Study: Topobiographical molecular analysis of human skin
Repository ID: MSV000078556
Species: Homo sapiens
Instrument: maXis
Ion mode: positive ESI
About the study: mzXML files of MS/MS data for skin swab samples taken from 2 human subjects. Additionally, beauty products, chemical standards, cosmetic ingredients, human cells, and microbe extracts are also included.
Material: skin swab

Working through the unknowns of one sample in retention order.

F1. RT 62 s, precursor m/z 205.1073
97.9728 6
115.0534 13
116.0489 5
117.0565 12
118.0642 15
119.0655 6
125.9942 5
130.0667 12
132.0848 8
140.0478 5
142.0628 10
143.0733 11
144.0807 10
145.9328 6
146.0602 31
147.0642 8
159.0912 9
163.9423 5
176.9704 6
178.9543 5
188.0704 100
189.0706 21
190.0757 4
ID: Probably not a sample metabolite as such: calcium adduct ion, CaC6H19N3O2+. This scan alone may not settle the call. (p = 0.51)

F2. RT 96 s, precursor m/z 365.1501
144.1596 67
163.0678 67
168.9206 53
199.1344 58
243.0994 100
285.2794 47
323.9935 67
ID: Best ion formula, uncertain: C19H22N2NaO4+. Another ion of the same compound would help confirm this.

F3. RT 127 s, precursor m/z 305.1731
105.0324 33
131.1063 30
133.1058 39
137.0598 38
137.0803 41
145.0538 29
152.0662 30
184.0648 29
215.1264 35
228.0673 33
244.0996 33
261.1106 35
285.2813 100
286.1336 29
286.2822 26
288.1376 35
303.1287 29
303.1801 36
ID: Best ion formula, uncertain: C18H25O4+. This scan alone may not settle the call.

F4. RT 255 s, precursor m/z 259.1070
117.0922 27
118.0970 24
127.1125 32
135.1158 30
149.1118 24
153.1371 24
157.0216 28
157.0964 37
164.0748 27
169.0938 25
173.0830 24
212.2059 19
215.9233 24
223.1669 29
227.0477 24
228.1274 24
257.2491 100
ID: Best ion formula, uncertain: C12H16N2NaO3+. Another ion of the same compound would help confirm this.

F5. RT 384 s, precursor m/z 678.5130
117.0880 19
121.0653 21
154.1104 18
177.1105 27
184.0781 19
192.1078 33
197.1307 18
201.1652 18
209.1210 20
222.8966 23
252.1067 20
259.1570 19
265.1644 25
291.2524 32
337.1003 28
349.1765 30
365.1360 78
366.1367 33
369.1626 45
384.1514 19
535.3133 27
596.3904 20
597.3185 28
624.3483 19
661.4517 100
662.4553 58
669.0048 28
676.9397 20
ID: Best ion formula, uncertain: C36H73NO8P+. This scan alone may not settle the call.

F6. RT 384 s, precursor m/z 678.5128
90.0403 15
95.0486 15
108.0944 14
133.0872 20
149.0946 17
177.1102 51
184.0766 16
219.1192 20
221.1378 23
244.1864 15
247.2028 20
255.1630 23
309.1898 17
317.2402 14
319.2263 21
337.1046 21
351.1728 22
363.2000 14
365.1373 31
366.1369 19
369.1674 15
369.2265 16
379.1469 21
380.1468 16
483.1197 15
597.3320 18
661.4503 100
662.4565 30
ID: Best ion formula, uncertain: C36H73NO8P+. This scan alone may not settle the call.

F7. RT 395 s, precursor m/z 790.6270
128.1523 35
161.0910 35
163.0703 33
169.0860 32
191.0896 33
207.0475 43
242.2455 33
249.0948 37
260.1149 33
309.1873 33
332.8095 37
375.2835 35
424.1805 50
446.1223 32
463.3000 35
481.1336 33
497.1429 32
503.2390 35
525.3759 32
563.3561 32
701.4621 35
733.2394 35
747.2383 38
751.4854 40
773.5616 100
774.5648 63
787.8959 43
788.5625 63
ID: Best ion formula, uncertain: C44H89NO8P+. This scan alone may not settle the call.

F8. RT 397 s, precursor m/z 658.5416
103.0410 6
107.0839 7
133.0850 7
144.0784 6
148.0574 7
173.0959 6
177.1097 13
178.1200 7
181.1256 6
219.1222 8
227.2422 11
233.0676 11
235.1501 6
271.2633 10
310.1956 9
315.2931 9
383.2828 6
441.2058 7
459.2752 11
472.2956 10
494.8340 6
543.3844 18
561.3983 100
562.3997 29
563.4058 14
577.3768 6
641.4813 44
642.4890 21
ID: Best ion formula, uncertain: C41H72NO5+. Much of the strong signal is not assigned to this ion.

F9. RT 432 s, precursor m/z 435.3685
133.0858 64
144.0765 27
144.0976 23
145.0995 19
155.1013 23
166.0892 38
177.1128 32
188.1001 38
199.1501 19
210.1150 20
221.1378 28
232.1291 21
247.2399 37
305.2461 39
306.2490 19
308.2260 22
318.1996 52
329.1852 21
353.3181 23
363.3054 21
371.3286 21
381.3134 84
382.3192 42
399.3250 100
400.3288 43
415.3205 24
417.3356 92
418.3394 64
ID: Best ion formula, uncertain: C24H51O6+. This scan alone may not settle the call. Much of the strong signal is not assigned to this ion.

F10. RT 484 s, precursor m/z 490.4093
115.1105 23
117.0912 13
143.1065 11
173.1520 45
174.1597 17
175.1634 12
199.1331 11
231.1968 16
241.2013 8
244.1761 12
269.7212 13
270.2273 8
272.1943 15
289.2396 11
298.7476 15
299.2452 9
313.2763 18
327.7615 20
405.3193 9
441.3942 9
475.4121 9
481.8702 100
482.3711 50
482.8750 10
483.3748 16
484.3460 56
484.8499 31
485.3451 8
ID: Best ion formula, uncertain: C27H56NO6+. This scan alone may not settle the call. Much of the strong signal is not assigned to this ion.

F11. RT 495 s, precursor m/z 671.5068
97.1022 8 C7H13+
107.0855 9 C8H11+
111.0803 4
125.0966 29 C8H13O+
126.0997 4
135.0802 4
171.1002 5 C9H15O3+
172.1053 4
189.1120 7 C9H17O4+
227.1275 87 C12H19O4+
228.1306 17
229.1373 5
245.1356 6 C12H21O5+
313.2712 9 C19H37O3+
397.2217 100
398.2269 20
399.2273 4
415.2327 91 C21H35O8+
416.2357 22
417.2426 5 C21H37O8+
483.3671 82 C28H51O6+
484.3692 17
485.3714 5
622.4276 3
653.4608 62
654.4653 35
655.4684 7
656.4612 4
ID: Best ion formula, uncertain: C38H71O9+. (p = 0.54)

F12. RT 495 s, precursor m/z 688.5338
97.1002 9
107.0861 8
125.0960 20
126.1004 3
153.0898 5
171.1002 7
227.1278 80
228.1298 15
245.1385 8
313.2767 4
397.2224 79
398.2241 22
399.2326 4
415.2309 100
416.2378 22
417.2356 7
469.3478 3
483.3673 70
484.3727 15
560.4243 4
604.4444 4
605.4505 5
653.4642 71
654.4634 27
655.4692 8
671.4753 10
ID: Best ion formula, uncertain: C38H74NO9+. Much of the strong signal is not assigned to this ion.

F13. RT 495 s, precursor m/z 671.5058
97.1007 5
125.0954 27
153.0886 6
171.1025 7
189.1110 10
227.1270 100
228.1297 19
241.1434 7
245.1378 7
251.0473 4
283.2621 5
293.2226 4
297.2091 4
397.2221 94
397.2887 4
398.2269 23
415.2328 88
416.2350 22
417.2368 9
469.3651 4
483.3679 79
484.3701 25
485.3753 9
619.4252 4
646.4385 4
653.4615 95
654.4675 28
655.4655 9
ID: Best ion formula, uncertain: C38H71O9+.

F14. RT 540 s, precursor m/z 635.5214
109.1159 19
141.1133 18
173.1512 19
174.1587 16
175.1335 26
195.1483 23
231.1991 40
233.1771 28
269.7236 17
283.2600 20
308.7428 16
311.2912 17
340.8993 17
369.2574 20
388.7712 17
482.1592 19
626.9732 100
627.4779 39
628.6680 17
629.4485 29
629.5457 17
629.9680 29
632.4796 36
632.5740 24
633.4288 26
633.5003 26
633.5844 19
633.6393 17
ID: Best ion formula, uncertain: C39H71O6+. This scan alone may not settle the call.

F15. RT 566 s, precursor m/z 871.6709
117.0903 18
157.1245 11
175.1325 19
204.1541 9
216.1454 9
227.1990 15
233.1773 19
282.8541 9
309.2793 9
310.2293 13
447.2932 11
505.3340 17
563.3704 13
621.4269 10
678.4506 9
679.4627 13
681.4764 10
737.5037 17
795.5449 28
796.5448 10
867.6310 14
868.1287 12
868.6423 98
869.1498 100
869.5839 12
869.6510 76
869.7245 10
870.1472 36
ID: Best ion formula, uncertain: C55H92NaO6+. Another ion of the same compound would help confirm this.

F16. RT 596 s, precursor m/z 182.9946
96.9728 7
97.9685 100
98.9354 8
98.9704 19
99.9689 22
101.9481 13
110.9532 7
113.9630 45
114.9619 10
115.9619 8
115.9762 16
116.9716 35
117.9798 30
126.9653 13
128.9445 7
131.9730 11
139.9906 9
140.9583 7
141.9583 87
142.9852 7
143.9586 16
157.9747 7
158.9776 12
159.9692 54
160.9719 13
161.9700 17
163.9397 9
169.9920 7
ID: Reads as inorganic or metal-containing ion. (p = 0.80)
